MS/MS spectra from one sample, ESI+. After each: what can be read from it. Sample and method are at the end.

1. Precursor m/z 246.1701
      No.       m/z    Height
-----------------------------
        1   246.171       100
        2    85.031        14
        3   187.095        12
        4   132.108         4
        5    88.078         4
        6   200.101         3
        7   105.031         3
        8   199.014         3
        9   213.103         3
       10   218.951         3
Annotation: Best ion formula, uncertain: C12H24NO4+. A better scan would help confirm this. RT = 2.9 min

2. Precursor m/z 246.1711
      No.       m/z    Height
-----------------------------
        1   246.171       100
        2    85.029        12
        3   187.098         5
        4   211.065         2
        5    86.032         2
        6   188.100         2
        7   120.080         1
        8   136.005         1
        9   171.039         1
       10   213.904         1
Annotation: Best ion formula, uncertain: C12H24NO4+. Confidence 0.88. RT = 3.0 min.
Peaks:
85.029 C4H5O2+
120.080 C8H10N+
246.171 C12H24NO4+ precursor

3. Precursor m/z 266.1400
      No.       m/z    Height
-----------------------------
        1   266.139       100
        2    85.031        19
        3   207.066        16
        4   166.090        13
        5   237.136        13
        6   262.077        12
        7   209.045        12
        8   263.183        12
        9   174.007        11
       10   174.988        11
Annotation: Best ion formula, uncertain: C14H20NO4+. A better scan would help confirm this. RT = 3.3 min

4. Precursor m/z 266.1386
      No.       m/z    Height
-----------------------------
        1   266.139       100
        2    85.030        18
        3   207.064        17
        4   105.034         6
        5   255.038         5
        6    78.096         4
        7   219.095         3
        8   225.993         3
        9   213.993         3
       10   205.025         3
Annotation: Best ion formula, uncertain: C14H20NO4+. RT = 3.4 min

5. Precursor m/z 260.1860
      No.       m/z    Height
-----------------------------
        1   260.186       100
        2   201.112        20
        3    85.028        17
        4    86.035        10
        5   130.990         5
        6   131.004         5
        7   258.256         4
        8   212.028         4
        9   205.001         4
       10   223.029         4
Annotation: The ion is C13H26NO4+. RT = 3.6 min

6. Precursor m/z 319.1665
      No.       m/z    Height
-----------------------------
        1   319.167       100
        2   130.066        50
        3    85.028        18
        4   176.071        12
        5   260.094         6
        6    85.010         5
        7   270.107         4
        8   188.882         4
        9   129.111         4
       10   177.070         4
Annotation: Best ion formula, uncertain: C17H23N2O4+. Confidence 0.53. RT = 3.7 min.
Possible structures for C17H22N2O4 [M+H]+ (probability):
0.22 C[N+](C)(C)CC(CC(=O)[O-])OC(=O)Cc1c[nH]c2ccccc12
0.78 something else
Peaks:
85.028 C4H5O2+
130.066 C9H8N+
176.071 C10H10NO2+
177.070 C14H9+
319.167 C17H23N2O4+ precursor

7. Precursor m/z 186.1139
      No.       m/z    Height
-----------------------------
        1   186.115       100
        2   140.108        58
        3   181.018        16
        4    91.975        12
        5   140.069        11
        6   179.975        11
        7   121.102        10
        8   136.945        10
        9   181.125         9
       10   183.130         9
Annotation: Losses from the precursor: CH2O2 to 140.108. Small ions: 121.102 C9H13+. No formula scored well. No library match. RT = 3.7 min

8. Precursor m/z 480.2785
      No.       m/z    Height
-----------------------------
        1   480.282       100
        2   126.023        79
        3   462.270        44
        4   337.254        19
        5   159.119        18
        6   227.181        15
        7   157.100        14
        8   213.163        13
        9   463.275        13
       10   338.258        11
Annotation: The ion is C26H42NO5S+. RT = 5.1 min

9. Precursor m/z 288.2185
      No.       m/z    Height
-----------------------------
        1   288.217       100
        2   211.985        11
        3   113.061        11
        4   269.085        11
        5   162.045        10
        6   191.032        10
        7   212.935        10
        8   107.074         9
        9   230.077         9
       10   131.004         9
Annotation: Best ion formula, uncertain: C15H30NO4+. A better scan would help confirm this. RT = 5.1 min

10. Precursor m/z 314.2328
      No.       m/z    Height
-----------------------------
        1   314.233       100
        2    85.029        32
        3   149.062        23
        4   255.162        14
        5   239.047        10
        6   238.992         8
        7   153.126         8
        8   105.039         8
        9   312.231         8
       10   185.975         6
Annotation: Best ion formula, uncertain: C17H32NO4+. RT = 5.4 min

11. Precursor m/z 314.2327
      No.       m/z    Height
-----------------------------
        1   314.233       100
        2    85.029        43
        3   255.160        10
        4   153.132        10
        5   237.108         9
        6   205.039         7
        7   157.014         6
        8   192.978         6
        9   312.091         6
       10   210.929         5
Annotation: The ion is C17H32NO4+. A better scan would help confirm this. RT = 5.4 min

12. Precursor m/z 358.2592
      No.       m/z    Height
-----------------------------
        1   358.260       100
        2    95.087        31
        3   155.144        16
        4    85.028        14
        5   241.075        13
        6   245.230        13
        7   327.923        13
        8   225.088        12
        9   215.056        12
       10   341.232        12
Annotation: Best ion formula, uncertain: C19H36NO5+. A better scan would help confirm this. RT = 5.7 min

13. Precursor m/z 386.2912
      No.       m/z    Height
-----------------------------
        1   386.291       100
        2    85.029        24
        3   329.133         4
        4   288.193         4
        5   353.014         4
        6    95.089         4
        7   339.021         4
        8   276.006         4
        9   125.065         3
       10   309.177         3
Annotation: Best ion formula, uncertain: C21H40NO5+. RT = 6.6 min

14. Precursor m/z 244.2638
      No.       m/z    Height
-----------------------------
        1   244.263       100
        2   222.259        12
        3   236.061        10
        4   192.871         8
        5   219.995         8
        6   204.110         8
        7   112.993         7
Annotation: Best ion formula, uncertain: C15H34NO+. RT = 6.8 min

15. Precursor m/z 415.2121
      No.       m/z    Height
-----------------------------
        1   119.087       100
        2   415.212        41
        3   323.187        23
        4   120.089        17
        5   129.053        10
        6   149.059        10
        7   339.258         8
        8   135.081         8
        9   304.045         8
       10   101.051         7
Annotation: C24H31O6+; most likely C24H30O6 as [M+H]+. No structure assigned. RT = 7.0 min

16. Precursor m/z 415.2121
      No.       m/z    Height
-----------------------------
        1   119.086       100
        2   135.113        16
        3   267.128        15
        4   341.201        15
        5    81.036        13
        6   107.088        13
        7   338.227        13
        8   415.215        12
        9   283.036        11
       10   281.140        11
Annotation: Best ion formula, uncertain: C24H31O6+. Confidence 0.84. RT = 7.0 min.
Possible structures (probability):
0.21 Dimethyldibenzylidene sorbitol, Cc1ccc(C2OC3COC(c4ccc(C)c(C)c4)OC3C(C(O)CO)O2)cc1C as [M+H]+
0.12 Schizandrin, COc1cc2c(c(OC)c1OC)-c1c(cc(OC)c(OC)c1OC)CC(C)(O)C(C)C2 as [M+H-H2O]+
0.10 CCc1ccc(C2OC3COC(c4ccc(CC)cc4)OC3C(C(O)CO)O2)cc1 as [M+H]+
0.07 Cc1ccc(C2OC3COC(c4ccc(C)cc4C)OC3C(C(O)CO)O2)c(C)c1 as [M+H]+
0.05 Cc1cc(C)cc(C2OC3COC(c4cc(C)cc(C)c4)OC3C(C(O)CO)O2)c1 as [M+H]+
0.45 something else
Peaks:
119.086 C9H11+
281.140 C15H21O5+
415.215 C24H31O6+ precursor

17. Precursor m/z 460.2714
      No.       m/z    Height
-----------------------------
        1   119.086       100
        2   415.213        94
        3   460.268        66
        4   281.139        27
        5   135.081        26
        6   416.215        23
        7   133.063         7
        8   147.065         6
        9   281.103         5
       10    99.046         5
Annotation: Best ion formula, uncertain: C26H38NO6+. Confidence 0.59. RT = 7.2 min.
Peaks:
119.086 C9H11+
135.081 C9H11O+
147.065 C6H11O4+
281.103 C14H17O6+
281.139 C15H21O5+
415.213 C24H31O6+
460.268 C26H38NO6+ precursor

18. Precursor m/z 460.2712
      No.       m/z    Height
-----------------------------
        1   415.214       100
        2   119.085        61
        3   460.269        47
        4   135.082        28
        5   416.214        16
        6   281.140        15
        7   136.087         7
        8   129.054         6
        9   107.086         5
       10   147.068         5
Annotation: Losses from the precursor: C2H7N to 415.214. Small ions: 107.086 C8H11+. No formula scored well. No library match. RT = 7.2 min

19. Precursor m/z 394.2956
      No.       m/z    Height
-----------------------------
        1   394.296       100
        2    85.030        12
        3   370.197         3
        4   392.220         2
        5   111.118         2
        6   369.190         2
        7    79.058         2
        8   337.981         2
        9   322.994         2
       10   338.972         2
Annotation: The ion is C23H40NO4+. A better scan would help confirm this. RT = 7.3 min

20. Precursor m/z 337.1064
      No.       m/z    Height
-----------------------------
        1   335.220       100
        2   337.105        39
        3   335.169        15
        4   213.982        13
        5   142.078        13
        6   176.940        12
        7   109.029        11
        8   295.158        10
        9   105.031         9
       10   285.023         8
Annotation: Small ions: 109.029 C6H5O2+. No formula scored well. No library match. RT = 7.3 min

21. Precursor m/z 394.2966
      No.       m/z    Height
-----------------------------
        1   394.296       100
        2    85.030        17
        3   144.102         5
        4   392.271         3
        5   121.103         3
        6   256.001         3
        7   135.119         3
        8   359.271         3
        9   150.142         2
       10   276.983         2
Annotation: Best ion formula, uncertain: C23H40NO4+. A better scan would help confirm this. RT = 7.3 min

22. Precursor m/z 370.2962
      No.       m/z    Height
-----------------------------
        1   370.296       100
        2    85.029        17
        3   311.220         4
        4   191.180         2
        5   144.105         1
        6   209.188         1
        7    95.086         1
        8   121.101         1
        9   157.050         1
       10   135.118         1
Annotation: C21H40NO4+; most likely C21H40NO4 as [M]+. No structure assigned. Class: Fatty Acyls. Confidence 0.71. RT = 7.3 min.
Peaks:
85.029 C4H5O2+
95.086 C7H11+
121.101 C9H13+
135.118 C10H15+
157.050 C7H9O4+
191.180 C14H23+
370.296 C21H40NO4+ precursor

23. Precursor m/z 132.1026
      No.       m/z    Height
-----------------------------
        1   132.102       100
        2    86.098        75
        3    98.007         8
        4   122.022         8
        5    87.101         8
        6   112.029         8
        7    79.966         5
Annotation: The ion is C6H14NO2+. A better scan would help confirm this. RT = 7.4 min

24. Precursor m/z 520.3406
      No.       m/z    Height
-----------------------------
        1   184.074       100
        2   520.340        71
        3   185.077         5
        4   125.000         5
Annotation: Probably LPC 18:2, C26H50NO7P, as [M+H]+. Confidence 0.84. RT = 7.8 min.
Peaks:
125.000 C2H6O4P+
184.074 C5H15NO4P+
520.340 C26H51NO7P+ precursor

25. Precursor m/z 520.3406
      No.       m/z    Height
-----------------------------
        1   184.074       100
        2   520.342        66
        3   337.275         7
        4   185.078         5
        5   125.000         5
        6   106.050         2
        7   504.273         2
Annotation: Probably LPC 18:2, C26H50NO7P, as [M+H]+. Confidence 0.84. RT = 7.8 min.
Peaks:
125.000 C2H6O4P+
184.074 C5H15NO4P+
337.275 C21H37O3+
520.342 C26H51NO7P+ precursor

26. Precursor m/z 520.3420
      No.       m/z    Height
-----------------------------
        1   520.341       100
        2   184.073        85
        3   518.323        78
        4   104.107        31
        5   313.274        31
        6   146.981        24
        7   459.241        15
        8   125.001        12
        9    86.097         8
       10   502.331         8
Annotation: Tentatively the lipid LPC 18:2 (C26H50NO7P, [M+H]+). Confidence 0.62. RT = 8.1 min.
Peaks:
86.097 C5H12N+
104.107 C5H14NO+
184.073 C5H15NO4P+
313.274 C19H37O3+
502.331 C26H49NO6P+
520.341 C26H51NO7P+ precursor

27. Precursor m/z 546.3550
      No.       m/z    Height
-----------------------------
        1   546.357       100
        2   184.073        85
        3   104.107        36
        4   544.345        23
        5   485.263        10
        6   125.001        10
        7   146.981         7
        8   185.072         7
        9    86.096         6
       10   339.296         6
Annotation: Tentatively the lipid LPC 20:3 (C28H52NO7P, [M+H]+). Confidence 0.64. RT = 8.3 min.
Peaks:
86.096 C5H12N+
104.107 C5H14NO+
184.073 C5H15NO4P+
546.357 C28H53NO7P+ precursor

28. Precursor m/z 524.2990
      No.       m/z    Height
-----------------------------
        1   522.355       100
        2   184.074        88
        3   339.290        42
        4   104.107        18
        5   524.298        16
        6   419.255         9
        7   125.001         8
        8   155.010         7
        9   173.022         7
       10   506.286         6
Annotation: The ion is C24H47NO9P+. Class: Glycerophospholipids. Confidence 1.00. RT = 8.4 min.
Peaks:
104.107 C5H14NO+
125.001 C2H6O4P+
155.010 C3H8O5P+
173.022 C3H10O6P+
184.074 C5H15NO4P+
339.290 C21H39O3+
419.255 C21H40O6P+
524.298 C24H47NO9P+ precursor

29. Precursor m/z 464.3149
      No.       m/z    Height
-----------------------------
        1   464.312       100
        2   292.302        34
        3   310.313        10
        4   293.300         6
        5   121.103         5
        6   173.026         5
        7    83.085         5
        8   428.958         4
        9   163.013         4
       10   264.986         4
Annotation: Probably LPE O-18:2, C23H46NO6P, as [M+H]+. RT = 8.6 min

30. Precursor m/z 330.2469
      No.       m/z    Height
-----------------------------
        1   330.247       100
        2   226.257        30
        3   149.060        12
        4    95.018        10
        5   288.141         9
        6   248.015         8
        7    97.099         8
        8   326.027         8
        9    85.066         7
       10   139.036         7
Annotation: Best ion formula, uncertain: C18H36NO2S+. A better scan would help confirm this. RT = 8.8 min

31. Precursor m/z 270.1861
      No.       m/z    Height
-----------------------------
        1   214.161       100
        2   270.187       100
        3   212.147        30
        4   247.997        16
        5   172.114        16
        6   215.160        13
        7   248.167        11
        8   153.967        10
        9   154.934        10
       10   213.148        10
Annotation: The ion is C18H24NO+. A better scan would help confirm this. RT = 8.9 min

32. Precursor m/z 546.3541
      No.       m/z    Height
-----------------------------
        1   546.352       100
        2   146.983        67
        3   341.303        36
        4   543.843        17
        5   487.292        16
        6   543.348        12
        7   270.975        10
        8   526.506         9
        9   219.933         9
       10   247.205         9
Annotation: Tentatively the lipid LPC 18:0 or its isomer PC O-18:0 (C26H54NO7P, [M+Na]+). RT = 8.9 min

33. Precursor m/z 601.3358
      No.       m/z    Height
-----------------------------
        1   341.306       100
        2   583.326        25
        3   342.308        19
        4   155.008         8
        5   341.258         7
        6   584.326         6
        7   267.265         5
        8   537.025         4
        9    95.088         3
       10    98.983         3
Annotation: Probably LPI 18:0, C27H53O12P, as [M+H]+. A better scan would help confirm this. Confidence 0.75. RT = 9.0 min.
Peaks:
341.306 C21H41O3+
583.326 C27H52O11P+

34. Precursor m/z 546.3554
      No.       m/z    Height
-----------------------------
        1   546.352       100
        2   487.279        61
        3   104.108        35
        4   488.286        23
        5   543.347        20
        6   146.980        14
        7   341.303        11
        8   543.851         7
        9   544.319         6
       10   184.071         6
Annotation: Probably LPC 18:0, C26H54NO7P, as [M+Na]+. RT = 9.1 min

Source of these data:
Organism or sample type: Mus musculus
MS platform: maXis
Preparation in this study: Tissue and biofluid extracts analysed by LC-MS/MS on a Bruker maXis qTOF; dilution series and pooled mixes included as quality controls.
Material: placenta
Study: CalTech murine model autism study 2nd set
